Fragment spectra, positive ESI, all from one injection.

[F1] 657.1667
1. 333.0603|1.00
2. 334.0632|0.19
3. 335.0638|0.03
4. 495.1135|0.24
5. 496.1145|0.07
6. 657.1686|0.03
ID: [M+H]+ of C28H32O18; a weak lead is COc1c(OC2OC(CO)C(O)C(O)C2O)cc2oc(-c3ccc(O)c(O)c3)c(OC3OC(CO)C(O)C(O)C3O)c(=O)c2c1O or something close to it. Likely class: Flavonoids. Estimated probability 0.53. Elutes at 3.7 min.
Assigned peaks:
  333.0603 = C16H13O8+
  495.1135 = C22H23O13+ loss of C6H10O5
  657.1686 = C28H33O18+ (precursor)

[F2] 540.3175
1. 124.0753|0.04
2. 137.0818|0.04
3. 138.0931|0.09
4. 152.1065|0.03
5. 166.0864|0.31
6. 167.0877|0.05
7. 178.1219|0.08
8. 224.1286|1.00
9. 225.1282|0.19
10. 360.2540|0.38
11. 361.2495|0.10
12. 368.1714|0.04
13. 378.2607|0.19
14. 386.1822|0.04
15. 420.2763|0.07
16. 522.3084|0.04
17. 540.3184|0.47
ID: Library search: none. Formula: undetermined. Neutral losses: C6H12O6 to 360.2540. By mass alone: 166.0864 C9H12NO2+. Elutes at 1.7 min.

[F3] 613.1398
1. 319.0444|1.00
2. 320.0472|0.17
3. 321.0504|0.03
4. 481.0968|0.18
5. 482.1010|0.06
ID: [M+H]+ of C26H28O17; a weak lead is O=c1c(OC2OC(COC3OCC(O)C(O)C3O)C(O)C(O)C2O)c(-c2cc(O)c(O)c(O)c2)oc2cc(O)cc(O)c12 or something close to it. Estimated probability 0.51. Elutes at 3.4 min.
Assigned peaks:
  319.0444 = C15H11O8+
  481.0968 = C21H21O13+ loss of C5H8O4
Chance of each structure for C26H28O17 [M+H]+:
  O=c1c(OC2OC(COC3OC(CO)C(O)C3O)C(O)C(O)C2O)c(-c2cc(O)c(O)c(O)c2)oc2cc(O)cc(O)c12 (30%)
  O=c1c(OC2OC(COC3OCC(O)C(O)C3O)C(O)C(O)C2O)c(-c2cc(O)c(O)c(O)c2)oc2cc(O)cc(O)c12 (25%)
  O=c1c(OC2OCC(O)C(O)C2OC2OC(CO)C(O)C(O)C2O)c(-c2cc(O)c(O)c(O)c2)oc2cc(O)cc(O)c12 (16%)
  O=c1c(OC2OC(CO)C(O)C(O)C2OC2OCC(O)C(O)C2O)c(-c2cc(O)c(O)c(O)c2)oc2cc(O)cc(O)c12 (8%)
  O=c1c(OC2OC(CO)C(O)C(O)C2OC2OC(CO)C(O)C2O)c(-c2cc(O)c(O)c(O)c2)oc2cc(O)cc(O)c12 (7%)
  not listed (14%)

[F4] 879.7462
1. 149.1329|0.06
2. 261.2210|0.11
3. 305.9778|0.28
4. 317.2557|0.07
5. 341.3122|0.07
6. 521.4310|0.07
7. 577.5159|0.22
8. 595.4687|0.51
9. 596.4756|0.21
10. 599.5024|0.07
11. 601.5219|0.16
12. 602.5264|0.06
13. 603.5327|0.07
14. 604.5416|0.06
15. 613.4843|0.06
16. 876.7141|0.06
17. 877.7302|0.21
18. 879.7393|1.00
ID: Tentative composition C57H99O6+. Estimated probability 0.55. Elutes at 10.1 min.
Assigned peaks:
  149.1329 = C11H17+
  261.2210 = C18H29O+
  521.4310 = C36H57O2+
  577.5159 = C37H69O4+
  595.4687 = C39H63O4+
  596.4756 = C39H64O4+•
  599.5024 = C39H67O4+
  603.5327 = C39H71O4+
  604.5416 = C39H72O4+•
  613.4843 = C39H65O5+
  879.7393 = C57H99O6+ (precursor)

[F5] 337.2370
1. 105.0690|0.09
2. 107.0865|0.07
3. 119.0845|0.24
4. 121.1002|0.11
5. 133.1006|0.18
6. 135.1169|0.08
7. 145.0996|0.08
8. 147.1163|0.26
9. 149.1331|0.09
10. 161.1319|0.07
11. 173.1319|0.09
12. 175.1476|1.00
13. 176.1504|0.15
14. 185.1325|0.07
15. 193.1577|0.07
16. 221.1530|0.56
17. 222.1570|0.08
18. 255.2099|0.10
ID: Ion C20H33O4+, likely [M+H]+ of C20H32O4; structure open. Estimated probability 0.87. Elutes at 5.5 min.
Assigned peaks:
  105.0690 = C8H9+
  119.0845 = C9H11+
  121.1002 = C9H13+
  133.1006 = C10H13+
  135.1169 = C10H15+
  147.1163 = C11H15+ loss of C9H18O4
  161.1319 = C12H17+ loss of C8H16O4
  173.1319 = C13H17+ loss of C7H16O4
  175.1476 = C13H19+ loss of C7H14O4
  185.1325 = C14H17+ loss of C6H16O4
  193.1577 = C13H21O+ loss of C7H12O3
  221.1530 = C14H21O2+ loss of C6H12O2
  255.2099 = C19H27+ loss of CH6O4

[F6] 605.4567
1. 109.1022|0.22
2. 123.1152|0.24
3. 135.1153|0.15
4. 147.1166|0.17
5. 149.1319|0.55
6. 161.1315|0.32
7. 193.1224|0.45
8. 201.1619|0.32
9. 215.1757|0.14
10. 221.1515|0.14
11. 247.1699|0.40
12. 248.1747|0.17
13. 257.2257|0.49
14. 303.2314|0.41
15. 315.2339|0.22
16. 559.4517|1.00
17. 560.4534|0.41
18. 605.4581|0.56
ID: Ion formula C40H61O4+; adduct and structure open. This scan alone may not settle the call. Estimated probability 0.92. Elutes at 8.0 min.
Assigned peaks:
  147.1166 = C11H15+
  149.1319 = C11H17+
  161.1315 = C12H17+
  193.1224 = C12H17O2+
  201.1619 = C15H21+
  221.1515 = C14H21O2+
  247.1699 = C16H23O2+
  257.2257 = C19H29+
  303.2314 = C20H31O2+
  559.4517 = C39H59O2+ loss of CH2O2
  605.4581 = C40H61O4+ (precursor)

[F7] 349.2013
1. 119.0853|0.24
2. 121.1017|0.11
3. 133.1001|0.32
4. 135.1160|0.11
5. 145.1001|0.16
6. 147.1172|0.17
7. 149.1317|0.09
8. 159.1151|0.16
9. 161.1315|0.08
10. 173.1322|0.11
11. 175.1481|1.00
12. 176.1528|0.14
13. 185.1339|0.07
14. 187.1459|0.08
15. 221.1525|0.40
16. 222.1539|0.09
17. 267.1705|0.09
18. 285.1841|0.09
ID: Ion C20H29O5+, likely [M+H]+ of C20H28O5; structure open. Estimated probability 0.87. Elutes at 5.2 min.
Assigned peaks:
  119.0853 = C9H11+
  121.1017 = C9H13+
  133.1001 = C10H13+
  135.1160 = C10H15+
  145.1001 = C11H13+
  147.1172 = C11H15+
  149.1317 = C11H17+
  161.1315 = C12H17+ loss of C8H12O5
  173.1322 = C13H17+ loss of C7H12O5
  175.1481 = C13H19+ loss of C7H10O5
  221.1525 = C14H21O2+ loss of C6H8O3
  285.1841 = C19H25O2+ loss of CH2O2 + H2O
Chance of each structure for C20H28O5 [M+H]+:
  C=C1CCC2C(C)(C(=O)O)CCCC2(C)C1CC=C1C(=O)OCC1O (26%)
  not listed (74%)

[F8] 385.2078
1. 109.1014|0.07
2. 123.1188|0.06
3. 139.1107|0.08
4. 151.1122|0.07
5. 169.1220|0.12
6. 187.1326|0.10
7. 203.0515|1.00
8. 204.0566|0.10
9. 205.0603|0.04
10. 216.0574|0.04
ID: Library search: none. Formula: undetermined. By mass alone: 169.1220 C10H17O2+, 151.1122 C10H15O+, 109.1014 C8H13+. Elutes at 0.5 min.

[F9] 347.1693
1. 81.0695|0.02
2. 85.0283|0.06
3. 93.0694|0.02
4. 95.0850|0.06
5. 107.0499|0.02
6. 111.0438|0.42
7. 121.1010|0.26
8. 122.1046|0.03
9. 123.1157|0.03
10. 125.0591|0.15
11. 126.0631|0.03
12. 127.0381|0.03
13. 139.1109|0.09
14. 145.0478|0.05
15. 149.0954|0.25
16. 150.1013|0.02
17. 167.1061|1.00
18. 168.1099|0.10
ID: Ion C16H27O8+, likely [M+H]+ of C16H26O8; structure open. Estimated probability 0.80. Elutes at 3.3 min.
Assigned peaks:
  85.0283 = C4H5O2+
  95.0850 = C7H11+
  111.0438 = C6H7O2+
  121.1010 = C9H13+
  125.0591 = C7H9O2+
  139.1109 = C9H15O+
  149.0954 = C10H13O+ loss of C6H14O7
  167.1061 = C10H15O2+ loss of C6H12O6

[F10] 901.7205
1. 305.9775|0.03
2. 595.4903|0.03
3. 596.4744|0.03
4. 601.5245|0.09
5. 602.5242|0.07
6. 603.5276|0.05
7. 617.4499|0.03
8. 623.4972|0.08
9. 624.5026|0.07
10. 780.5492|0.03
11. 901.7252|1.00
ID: Tentative composition C57H98NaO6+. Estimated probability 0.60. Elutes at 9.3 min.
Assigned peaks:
  603.5276 = C37H72NaO4+
  617.4499 = C39H62NaO4+
  623.4972 = C39H68NaO4+
  901.7252 = C57H98NaO6+ (precursor)

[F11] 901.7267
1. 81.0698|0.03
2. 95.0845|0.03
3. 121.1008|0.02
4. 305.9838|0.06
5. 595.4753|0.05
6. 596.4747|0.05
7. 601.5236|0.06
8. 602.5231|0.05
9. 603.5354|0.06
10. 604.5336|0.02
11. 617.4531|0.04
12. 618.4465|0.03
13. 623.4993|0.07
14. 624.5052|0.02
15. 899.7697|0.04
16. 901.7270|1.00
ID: Tentative composition C57H98NaO6+. Estimated probability 0.60. Elutes at 10.2 min.
Assigned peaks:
  81.0698 = C6H9+
  95.0845 = C7H11+
  121.1008 = C9H13+
  603.5354 = C39H71O4+
  617.4531 = C39H62NaO4+
  901.7270 = C57H98NaO6+ (precursor)

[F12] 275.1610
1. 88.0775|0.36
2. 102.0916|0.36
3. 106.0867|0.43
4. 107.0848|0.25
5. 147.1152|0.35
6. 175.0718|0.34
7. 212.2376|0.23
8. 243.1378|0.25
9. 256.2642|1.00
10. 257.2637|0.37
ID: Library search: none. Formula: undetermined. By mass alone: 107.0848 C8H11+, 106.0867 C4H12NO2+, 102.0916 C5H12NO+. Elutes at 5.8 min.

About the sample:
Source given for the study: food metagenome
Instrument: maXis
Material: juniper berries
Food source: plant
Method: C18 reverse phase UHPLC, maXis Impact HD, ESI positive, LC-MS/MS
Extract: ethanol-water (19:1)
Study: GFOP - Food - Italy - Italy plate1
Tags: food, Italy
Accession: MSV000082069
